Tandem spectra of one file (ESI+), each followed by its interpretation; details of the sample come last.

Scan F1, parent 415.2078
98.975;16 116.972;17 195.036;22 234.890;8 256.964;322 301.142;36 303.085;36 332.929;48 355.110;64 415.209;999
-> The ion is C22H32NaO6+. Another ion of the same compound would help confirm this. Elutes at 6 s.

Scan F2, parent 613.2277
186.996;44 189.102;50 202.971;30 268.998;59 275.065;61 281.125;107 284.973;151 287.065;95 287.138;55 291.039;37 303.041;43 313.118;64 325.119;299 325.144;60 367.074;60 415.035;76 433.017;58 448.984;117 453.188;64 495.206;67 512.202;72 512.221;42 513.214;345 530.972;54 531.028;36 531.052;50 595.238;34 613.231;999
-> Tentative composition C33H33N4O8+. Another ion of the same compound would help confirm this. Elutes at 23 s.

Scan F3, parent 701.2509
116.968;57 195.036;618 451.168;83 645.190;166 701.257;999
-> Losses from the precursor: C4H8 to 645.190. No formula scored well. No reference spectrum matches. Elutes at 57 s.

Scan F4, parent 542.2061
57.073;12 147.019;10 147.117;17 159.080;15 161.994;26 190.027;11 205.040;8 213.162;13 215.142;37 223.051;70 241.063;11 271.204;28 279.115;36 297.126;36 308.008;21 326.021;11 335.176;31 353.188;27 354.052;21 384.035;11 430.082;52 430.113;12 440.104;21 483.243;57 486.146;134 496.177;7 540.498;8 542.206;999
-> Losses from the precursor: C4H8 to 486.146. By mass alone: 147.117 C11H15+. No formula scored well. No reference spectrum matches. Elutes at 90 s.

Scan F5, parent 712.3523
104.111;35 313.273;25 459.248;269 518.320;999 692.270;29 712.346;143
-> Formula candidates: C35H54NO14+ (score 0.24, explains 71%). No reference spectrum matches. Elutes at 97 s.

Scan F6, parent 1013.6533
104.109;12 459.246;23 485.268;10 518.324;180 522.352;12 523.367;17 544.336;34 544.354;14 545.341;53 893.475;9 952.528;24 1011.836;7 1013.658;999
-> A weak lead: LPC 16:0, C24H50NO7P, [2M+Na]+. Another ion of the same compound would help confirm this. Elutes at 107 s.

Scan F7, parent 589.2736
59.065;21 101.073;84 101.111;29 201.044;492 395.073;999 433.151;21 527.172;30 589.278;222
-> Formula candidates: C30H41N2O10+ (score 0.09, explains 62%). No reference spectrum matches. Elutes at 131 s.

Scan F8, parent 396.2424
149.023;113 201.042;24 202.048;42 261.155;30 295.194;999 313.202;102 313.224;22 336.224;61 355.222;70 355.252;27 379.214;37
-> Formula candidates: C18H38NO6S+ (score 0.25, explains 72%). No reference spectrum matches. Elutes at 140 s.

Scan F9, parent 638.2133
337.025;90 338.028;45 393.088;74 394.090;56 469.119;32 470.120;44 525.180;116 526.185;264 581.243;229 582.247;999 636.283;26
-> Formula candidates: C35H37KNO8+ (score 0.17, explains 91%). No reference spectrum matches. Elutes at 160 s.

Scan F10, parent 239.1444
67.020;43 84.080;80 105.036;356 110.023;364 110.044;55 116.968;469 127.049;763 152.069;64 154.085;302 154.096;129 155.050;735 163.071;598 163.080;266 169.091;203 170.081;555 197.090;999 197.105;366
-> No formula scored well. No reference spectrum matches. Elutes at 190 s.

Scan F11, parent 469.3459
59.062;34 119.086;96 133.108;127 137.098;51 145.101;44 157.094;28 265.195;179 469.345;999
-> By mass alone: 145.101 C11H13+, 119.086 C9H11+. No formula scored well. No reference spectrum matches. Elutes at 274 s.

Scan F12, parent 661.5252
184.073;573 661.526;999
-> Likely formula C36H73N2O6P ([M+H]+, ion C36H74N2O6P+). Likely class: Sphingolipids. Elutes at 279 s.

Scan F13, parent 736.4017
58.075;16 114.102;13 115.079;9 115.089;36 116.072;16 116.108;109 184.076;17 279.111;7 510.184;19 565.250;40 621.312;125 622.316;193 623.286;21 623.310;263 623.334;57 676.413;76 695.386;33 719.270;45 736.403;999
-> By mass alone: 116.108 C6H14NO+, 114.102 C5H12N3+. No formula scored well. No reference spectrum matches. Elutes at 287 s.

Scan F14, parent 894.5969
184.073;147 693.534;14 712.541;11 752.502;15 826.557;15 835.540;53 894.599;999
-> Tentative composition C51H86NNaO8P+. Likely class: Glycerophospholipids. Elutes at 335 s.

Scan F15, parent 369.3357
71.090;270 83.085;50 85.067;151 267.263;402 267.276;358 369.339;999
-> Tentative composition C23H45O3+. Elutes at 335 s.

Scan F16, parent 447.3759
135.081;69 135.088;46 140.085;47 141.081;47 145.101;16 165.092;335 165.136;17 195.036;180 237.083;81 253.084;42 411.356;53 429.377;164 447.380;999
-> Losses from the precursor: 2 H2O to 411.356. By mass alone: 135.081 C9H11O+. No formula scored well. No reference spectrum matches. Elutes at 356 s.

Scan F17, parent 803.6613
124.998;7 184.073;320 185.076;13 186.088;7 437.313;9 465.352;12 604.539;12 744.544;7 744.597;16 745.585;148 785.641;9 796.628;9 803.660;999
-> Tentative composition C45H92N2O7P+. Another ion of the same compound would help confirm this. Elutes at 417 s.

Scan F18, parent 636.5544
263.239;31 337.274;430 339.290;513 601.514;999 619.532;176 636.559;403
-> Losses from the precursor: NH3 to 619.532. The ion is C39H74NO5+. Likely class: Glycerolipids. Elutes at 458 s.

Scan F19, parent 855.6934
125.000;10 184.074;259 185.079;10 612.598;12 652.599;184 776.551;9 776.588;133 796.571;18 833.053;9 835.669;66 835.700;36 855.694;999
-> Tentative composition C49H96N2O7P+. Elutes at 459 s.

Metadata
Organism or sample type: Homo sapiens
Method: QTOF positive mode
Material: plasma
Dataset: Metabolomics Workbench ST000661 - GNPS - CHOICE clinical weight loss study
